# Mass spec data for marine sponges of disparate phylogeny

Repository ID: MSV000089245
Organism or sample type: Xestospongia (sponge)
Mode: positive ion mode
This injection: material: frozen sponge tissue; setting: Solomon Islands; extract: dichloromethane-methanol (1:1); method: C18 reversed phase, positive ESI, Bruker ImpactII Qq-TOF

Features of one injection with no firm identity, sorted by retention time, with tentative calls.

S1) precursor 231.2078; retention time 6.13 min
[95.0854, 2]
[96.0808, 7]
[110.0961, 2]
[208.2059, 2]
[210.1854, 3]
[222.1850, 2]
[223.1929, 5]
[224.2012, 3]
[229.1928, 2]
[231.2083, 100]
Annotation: Low-mass fragments fit 95.0854 C7H11+.

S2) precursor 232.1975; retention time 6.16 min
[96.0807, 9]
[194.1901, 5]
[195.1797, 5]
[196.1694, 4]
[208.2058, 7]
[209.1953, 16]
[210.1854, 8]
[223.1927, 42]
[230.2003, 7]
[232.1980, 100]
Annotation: No confident match or formula.

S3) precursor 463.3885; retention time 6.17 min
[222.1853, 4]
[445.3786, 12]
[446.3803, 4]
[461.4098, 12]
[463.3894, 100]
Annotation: C28H51N2O3+; most likely C28H50N2O3 as [M+H]+. No structure assigned. Class: Piperidines. Confidence 0.71.
Fragment ions: 222.1853 C14H24NO+; 445.3786 C28H49N2O2+ (loss of H2O); 463.3894 C28H51N2O3+ (precursor)
Structure candidates for C28H50N2O3 [M+H]+, most likely first: xestospongin B, OC12CCCCCCC3CCN4CCCC(CCCCCCC5CCN(CCC1)C2O5)C4O3, p=0.49; hydroxyxestospongin A, OC1CC2CCCCCCC3CCN4CCCC(CCCCCCC5CCN(C1)C2O5)C4O3, p=0.04; none of these, p=0.47
